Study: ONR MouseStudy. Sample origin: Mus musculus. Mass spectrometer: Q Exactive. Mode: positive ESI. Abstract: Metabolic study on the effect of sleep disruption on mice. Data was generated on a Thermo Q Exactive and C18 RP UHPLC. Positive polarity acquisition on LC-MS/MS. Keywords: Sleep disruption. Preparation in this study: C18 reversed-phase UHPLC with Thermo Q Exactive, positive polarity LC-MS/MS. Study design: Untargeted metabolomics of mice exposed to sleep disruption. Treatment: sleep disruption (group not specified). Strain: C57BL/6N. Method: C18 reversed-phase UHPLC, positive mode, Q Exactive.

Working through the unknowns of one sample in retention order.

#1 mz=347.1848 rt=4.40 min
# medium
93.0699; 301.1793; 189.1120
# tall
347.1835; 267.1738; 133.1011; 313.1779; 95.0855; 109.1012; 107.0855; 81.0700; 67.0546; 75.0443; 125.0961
Tentative composition C18H28NaO5+. Another ion of the same compound would help confirm this. (p = 0.81).
Fragment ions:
- 67.0546: C5H7+
- 75.0443: C3H7O2+
- 81.0700: C6H9+
- 93.0699: C7H9+
- 95.0855: C7H11+
- 107.0855: C8H11+
- 109.1012: C8H13+
- 125.0961: C8H13O+
- 133.1011: C10H13+
- 189.1120: C9H17O4+
- 347.1835: precursor

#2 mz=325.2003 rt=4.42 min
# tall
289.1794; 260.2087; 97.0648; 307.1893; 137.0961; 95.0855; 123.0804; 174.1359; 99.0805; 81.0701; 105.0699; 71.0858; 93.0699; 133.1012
Likely formula C18H28O5 ([M+H]+, ion C18H29O5+). (p = 0.84).
Fragment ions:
- 71.0858: C5H11+
- 81.0701: C6H9+
- 93.0699: C7H9+
- 95.0855: C7H11+
- 97.0648: C6H9O+
- 99.0805: C6H11O+
- 105.0699: C8H9+
- 123.0804: C8H11O+
- 133.1012: C10H13+
- 137.0961: C9H13O+
- 289.1794: C18H25O3+ loss of 2 H2O
- 307.1893: C18H27O4+ loss of H2O

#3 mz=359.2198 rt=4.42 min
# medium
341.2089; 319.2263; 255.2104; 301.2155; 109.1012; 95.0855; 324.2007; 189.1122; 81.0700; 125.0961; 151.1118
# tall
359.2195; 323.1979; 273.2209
Tentative composition C20H32NaO4+. (p = 0.78).
Chance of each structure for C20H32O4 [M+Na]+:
- 31% Prostaglandin A1, CCCCCC(O)C=CC1C=CC(=O)C1CCCCCCC(=O)O
- 69% not listed
Fragment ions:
- 81.0700: C6H9+
- 95.0855: C7H11+
- 109.1012: C8H13+
- 125.0961: C8H13O+
- 151.1118: C10H15O+
- 189.1122: C9H17O4+
- 255.2104: C19H27+
- 273.2209: C19H29O+ loss of CH3NaO3
- 319.2263: C20H31O3+ loss of HNaO
- 341.2089: C20H30NaO3+ loss of H2O
- 359.2195: precursor

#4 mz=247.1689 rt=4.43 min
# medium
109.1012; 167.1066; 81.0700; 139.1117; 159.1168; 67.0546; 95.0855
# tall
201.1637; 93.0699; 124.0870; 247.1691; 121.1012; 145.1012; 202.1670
Likely formula C16H22O2 ([M+H]+, ion C16H23O2+). (p = 0.85).
Fragment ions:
- 67.0546: C5H7+
- 81.0700: C6H9+
- 93.0699: C7H9+
- 95.0855: C7H11+
- 109.1012: C8H13+
- 121.1012: C9H13+
- 139.1117: C9H15O+
- 145.1012: C11H13+
- 159.1168: C12H15+ loss of C4H8O2
- 167.1066: C10H15O2+ loss of C6H8
- 201.1637: C15H21+ loss of CH2O2
- 247.1691: precursor

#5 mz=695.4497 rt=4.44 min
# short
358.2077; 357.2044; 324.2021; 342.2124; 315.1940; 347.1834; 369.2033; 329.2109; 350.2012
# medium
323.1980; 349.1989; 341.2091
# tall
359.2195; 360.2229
Composition C40H64NaO8+; not identified further. A better scan would help confirm this. (p = 0.94).
Fragment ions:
- 323.1980: C20H28NaO2+

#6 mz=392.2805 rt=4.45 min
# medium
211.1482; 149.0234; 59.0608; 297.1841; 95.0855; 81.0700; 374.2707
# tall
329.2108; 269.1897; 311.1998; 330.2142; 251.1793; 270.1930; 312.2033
Likely formula C23H34O4 ([M+NH4]+, ion C23H38NO4+). (p = 0.81).
Fragment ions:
- 81.0700: C6H9+
- 95.0855: C7H11+
- 149.0234: C8H5O3+
- 211.1482: C16H19+
- 297.1841: C20H25O2+ loss of C3H13NO2
- 311.1998: C21H27O2+ loss of C2H11NO2
- 329.2108: C21H29O3+ loss of C2H9NO
- 374.2707: C23H36NO3+ loss of H2O

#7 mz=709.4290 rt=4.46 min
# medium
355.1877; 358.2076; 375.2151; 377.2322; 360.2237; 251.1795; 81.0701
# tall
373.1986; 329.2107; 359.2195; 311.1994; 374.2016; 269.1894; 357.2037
Small ions: 81.0701 C6H9+.

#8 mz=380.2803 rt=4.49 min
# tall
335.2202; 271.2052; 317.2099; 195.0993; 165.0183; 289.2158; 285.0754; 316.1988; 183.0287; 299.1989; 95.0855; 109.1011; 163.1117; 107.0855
Likely formula C22H34O4 ([M+NH4]+, ion C22H38NO4+). A better scan would help confirm this. (p = 0.81).
Fragment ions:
- 95.0855: C7H11+
- 107.0855: C8H11+
- 109.1011: C8H13+
- 163.1117: C11H15O+
- 165.0183: C8H5O4+
- 271.2052: C19H27O+
- 289.2158: C19H29O2+ loss of C3H9NO2
- 299.1989: C20H27O2+ loss of C2H11NO2
- 317.2099: C20H29O3+ loss of C2H9NO
- 335.2202: C20H31O4+ loss of C2H7N
